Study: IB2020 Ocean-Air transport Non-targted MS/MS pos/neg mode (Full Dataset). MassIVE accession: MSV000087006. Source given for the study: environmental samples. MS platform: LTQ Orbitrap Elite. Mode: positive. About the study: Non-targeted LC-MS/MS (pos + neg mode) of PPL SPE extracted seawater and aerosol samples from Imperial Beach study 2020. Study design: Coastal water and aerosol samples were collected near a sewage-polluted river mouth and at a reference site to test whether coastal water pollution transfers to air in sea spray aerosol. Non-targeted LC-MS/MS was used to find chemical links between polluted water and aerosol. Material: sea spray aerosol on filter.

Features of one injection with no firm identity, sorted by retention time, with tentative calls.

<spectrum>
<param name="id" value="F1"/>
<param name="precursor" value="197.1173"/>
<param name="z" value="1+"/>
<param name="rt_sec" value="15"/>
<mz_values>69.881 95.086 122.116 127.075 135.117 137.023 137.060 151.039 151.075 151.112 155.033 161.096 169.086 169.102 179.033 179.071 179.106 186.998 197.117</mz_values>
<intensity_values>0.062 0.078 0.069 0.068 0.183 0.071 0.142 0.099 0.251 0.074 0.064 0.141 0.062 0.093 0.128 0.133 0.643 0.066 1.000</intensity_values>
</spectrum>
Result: [M+H]+ of C11H16O3; probably Loliolide, CC1(C)CC(O)CC2(C)OC(=O)C=C12 or a near isomer.
Ranked candidates for C11H16O3 [M+H]+: 0.43 Loliolide, CC1(C)CC(O)CC2(C)OC(=O)C=C12; 0.57 none of these
Peak assignments: 95.086 C7H11+; 127.075 C7H11O2+ (loss of C4H6O); 135.117 C10H15+ (loss of CH2O3); 137.060 C8H9O2+ (loss of C3H8O); 151.075 C9H11O2+ (loss of C2H6O); 151.112 C10H15O+ (loss of CH2O2); 161.096 C11H13O+ (loss of 2 H2O); 169.086 C9H13O3+ (loss of C2H4); 179.106 C11H15O2+ (loss of H2O); 197.117 C11H17O3+ precursor

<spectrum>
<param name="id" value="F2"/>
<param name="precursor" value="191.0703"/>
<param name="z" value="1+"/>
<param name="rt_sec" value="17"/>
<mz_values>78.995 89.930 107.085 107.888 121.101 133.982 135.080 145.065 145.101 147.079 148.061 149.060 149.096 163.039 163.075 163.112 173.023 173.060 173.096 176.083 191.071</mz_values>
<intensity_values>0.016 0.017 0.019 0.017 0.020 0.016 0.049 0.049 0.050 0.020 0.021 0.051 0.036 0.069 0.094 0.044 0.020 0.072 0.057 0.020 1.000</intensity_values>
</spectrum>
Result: Best ion formula, uncertain: C11H11O3+.

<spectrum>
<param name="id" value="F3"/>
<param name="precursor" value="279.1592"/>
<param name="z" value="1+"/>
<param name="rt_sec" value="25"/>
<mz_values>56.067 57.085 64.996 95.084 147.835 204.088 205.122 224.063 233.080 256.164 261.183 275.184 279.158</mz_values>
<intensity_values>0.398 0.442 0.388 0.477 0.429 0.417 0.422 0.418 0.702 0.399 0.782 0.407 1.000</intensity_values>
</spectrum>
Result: Composition C16H23O4+; not identified further. A better scan would help confirm this.

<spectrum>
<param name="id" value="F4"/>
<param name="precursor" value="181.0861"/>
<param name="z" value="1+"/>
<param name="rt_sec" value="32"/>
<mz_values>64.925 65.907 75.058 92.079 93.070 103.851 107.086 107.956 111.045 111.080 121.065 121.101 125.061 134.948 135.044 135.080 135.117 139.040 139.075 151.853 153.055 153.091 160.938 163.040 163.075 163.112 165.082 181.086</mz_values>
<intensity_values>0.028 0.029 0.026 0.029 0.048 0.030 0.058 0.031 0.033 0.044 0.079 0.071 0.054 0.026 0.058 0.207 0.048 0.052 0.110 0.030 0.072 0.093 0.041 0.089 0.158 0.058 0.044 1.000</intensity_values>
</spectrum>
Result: Likely formula C10H12O3 ([M+H]+, ion C10H13O3+).
Peak assignments: 93.070 C7H9+ (loss of C3H4O3); 107.086 C8H11+ (loss of C2H2O3); 111.080 C7H11O+ (loss of C3H2O2); 121.065 C8H9O+ (loss of C2H4O2); 135.044 C8H7O2+ (loss of C2H6O); 135.080 C9H11O+ (loss of CH2O2); 139.075 C8H11O2+ (loss of C2H2O); 153.055 C8H9O3+ (loss of C2H4); 153.091 C9H13O2+ (loss of CO); 163.075 C10H11O2+ (loss of H2O); 181.086 C10H13O3+ precursor

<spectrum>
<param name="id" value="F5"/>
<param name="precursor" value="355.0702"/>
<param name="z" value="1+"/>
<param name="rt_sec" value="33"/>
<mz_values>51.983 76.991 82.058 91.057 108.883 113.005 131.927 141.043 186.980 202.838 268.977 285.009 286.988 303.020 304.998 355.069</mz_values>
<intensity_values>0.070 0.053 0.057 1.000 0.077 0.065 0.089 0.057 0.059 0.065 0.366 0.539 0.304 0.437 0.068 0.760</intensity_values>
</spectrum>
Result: Likely inorganic or metal-containing ion. A better scan would help confirm this.

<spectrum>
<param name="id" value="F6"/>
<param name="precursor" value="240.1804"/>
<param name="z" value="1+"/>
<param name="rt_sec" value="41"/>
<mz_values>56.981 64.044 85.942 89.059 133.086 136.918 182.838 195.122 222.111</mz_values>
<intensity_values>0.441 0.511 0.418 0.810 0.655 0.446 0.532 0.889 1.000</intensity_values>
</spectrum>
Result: Composition C10H26NO5+; not identified further. A better scan would help confirm this.

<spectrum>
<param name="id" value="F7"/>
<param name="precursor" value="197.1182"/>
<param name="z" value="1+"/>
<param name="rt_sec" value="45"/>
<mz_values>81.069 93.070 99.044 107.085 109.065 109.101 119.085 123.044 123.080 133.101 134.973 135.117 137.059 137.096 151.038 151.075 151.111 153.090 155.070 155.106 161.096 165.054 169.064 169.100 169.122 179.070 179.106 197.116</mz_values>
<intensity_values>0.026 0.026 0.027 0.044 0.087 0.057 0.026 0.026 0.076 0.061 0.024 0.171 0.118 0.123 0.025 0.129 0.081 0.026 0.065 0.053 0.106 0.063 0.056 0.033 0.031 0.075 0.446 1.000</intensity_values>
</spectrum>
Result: Losses from the precursor: 2 H2O to 161.096. Low-mass fragments fit 169.122 C10H17O2+, 169.100 C13H13+, 155.106 C9H15O2+, 155.070 C8H11O3+, 151.111 C10H15O+, 137.096 C9H13O+, 135.117 C10H15+, 133.101 C10H13+, 123.044 C7H7O2+, 119.085 C9H11+, 109.101 C8H13+, 109.065 C7H9O+, 107.085 C8H11+, 99.044 C5H7O2+, 93.070 C7H9+, 81.069 C6H9+. No formula scored well. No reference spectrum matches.

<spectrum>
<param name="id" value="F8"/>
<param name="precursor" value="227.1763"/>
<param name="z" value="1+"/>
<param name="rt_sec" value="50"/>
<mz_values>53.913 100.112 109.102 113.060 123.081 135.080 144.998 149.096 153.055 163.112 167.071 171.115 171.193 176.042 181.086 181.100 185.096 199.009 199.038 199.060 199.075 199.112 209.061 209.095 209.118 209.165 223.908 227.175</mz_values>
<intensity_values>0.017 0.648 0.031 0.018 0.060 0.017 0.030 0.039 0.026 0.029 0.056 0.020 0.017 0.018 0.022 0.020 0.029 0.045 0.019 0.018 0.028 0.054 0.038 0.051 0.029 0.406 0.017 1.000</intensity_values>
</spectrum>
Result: Losses from the precursor: H2O to 209.165. Low-mass fragments fit 123.081 C8H11O+, 100.112 C6H14N+. No formula scored well. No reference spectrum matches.

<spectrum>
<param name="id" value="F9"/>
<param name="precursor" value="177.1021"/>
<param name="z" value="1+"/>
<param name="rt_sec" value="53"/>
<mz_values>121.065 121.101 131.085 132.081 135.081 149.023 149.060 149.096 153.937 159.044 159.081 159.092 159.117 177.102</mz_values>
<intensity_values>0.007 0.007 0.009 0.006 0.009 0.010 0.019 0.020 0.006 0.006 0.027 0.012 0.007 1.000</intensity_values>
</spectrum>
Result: Best ion formula, uncertain: C10H13N2O+.

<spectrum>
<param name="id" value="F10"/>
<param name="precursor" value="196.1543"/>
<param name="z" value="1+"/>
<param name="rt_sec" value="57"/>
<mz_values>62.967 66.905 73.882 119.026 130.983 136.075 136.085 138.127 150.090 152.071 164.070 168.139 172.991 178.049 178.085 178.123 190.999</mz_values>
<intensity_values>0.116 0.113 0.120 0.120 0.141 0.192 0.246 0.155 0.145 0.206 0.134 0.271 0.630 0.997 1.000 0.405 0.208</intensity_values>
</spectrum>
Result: No formula scored well. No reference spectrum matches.

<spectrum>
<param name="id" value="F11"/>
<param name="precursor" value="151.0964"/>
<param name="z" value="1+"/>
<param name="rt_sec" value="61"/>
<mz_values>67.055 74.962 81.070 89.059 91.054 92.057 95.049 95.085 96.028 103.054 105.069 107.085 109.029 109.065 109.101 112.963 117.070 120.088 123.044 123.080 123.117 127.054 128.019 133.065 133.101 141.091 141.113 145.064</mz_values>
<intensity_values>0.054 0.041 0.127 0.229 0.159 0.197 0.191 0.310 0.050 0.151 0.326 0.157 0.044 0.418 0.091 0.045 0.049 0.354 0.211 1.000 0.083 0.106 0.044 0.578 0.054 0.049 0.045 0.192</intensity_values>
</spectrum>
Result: Composition C6H15O4+; not identified further.

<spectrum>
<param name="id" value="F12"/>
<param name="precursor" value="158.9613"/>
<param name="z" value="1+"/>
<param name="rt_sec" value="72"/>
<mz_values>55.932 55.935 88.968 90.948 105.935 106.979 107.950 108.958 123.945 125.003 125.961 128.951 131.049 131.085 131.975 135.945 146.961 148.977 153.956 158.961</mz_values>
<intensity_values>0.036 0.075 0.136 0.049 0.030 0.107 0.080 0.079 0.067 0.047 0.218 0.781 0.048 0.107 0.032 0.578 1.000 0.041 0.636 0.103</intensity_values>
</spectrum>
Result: Likely inorganic or metal-containing ion.

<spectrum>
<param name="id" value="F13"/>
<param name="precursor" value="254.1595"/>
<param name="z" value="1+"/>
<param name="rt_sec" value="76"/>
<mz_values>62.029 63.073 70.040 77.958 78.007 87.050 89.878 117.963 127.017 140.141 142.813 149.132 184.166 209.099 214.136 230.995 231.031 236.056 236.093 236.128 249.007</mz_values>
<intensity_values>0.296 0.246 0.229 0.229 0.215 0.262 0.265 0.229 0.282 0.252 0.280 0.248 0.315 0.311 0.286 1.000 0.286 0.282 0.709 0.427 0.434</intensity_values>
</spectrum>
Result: Best ion formula, uncertain: C11H20N5O2+. A better scan would help confirm this.

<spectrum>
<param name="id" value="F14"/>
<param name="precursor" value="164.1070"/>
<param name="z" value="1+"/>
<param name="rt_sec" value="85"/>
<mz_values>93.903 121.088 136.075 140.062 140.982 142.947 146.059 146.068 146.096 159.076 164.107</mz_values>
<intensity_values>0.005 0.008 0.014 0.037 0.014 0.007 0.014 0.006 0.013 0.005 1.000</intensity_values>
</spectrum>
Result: Likely formula C10H13NO ([M+H]+, ion C10H14NO+).

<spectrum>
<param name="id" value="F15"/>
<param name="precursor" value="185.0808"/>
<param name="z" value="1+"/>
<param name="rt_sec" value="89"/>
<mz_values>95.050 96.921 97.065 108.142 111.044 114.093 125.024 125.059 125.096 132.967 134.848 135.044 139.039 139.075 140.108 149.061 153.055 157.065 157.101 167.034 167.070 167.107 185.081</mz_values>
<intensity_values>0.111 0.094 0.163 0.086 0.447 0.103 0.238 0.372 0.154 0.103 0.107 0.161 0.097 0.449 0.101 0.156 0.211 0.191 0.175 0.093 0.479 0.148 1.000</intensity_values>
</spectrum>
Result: Likely formula C9H12O4 ([M+H]+, ion C9H13O4+).
Peak assignments: 95.050 C6H7O+ (loss of C3H6O3); 97.065 C6H9O+ (loss of C3H4O3); 111.044 C6H7O2+ (loss of C3H6O2); 125.024 C6H5O3+ (loss of C3H8O); 125.059 C7H9O2+ (loss of C2H4O2); 135.044 C8H7O2+ (loss of CH6O2); 139.039 C7H7O3+ (loss of C2H6O); 139.075 C8H11O2+ (loss of CH2O2); 153.055 C8H9O3+ (loss of CH4O); 167.070 C9H11O3+ (loss of H2O); 185.081 C9H13O4+ precursor

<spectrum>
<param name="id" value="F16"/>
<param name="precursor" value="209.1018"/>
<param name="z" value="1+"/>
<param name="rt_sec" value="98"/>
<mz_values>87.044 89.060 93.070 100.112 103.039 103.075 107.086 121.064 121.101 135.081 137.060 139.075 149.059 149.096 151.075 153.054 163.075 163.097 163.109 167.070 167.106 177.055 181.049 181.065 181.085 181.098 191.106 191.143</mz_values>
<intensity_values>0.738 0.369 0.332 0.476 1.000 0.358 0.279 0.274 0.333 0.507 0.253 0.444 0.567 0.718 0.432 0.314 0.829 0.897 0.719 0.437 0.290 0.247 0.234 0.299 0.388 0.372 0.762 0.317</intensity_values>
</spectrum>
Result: Best ion formula, uncertain: C8H17O6+.

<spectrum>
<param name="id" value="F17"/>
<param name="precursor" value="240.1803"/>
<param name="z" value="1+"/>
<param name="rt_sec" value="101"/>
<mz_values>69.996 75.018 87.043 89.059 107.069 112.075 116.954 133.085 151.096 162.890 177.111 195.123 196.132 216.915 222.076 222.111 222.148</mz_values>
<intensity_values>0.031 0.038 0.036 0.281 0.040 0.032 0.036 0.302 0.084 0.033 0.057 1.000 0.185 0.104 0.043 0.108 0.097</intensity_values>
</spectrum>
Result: [M+NH4]+ of C10H22O5, probably 3,6,9,12-Tetraoxatetradecan-1-ol, CCOCCOCCOCCOCCO. Class: Organooxygen compounds.
Ranked candidates for C10H22O5 [M+NH4]+: 0.70 3,6,9,12-Tetraoxatetradecan-1-ol, CCOCCOCCOCCOCCO; 0.30 none of these
Peak assignments: 89.059 C4H9O2+; 107.069 C4H11O3+ (*OCCOCCO); 151.096 C6H15O4+ (*OCCOCCOCCO); 177.111 C8H17O4+ (loss of C2H9NO); 195.123 C8H19O5+ (loss of C2H7N)

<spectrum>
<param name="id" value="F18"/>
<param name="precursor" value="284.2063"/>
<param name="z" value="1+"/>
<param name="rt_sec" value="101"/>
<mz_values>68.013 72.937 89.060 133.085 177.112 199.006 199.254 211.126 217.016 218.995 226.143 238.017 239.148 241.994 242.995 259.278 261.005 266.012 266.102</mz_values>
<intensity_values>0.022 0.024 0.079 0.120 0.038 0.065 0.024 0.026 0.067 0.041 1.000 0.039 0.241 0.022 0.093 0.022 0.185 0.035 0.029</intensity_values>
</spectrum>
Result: Composition C12H30NO6+; not identified further. A better scan would help confirm this.

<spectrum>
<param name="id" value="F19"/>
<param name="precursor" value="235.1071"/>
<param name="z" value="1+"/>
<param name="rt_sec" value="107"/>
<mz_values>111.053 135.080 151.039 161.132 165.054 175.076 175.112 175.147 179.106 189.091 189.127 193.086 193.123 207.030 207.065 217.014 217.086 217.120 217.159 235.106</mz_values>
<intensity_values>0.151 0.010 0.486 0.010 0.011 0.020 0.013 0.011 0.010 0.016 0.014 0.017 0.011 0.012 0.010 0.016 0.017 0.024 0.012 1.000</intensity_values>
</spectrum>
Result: Best ion formula, uncertain: C12H15N2O3+. Another ion of the same compound would help confirm this.
Peak assignments: 151.039 C8H7O3+ (loss of C4H8N2); 175.076 C11H11O2+ (loss of CH4N2O); 235.106 C12H15N2O3+ precursor
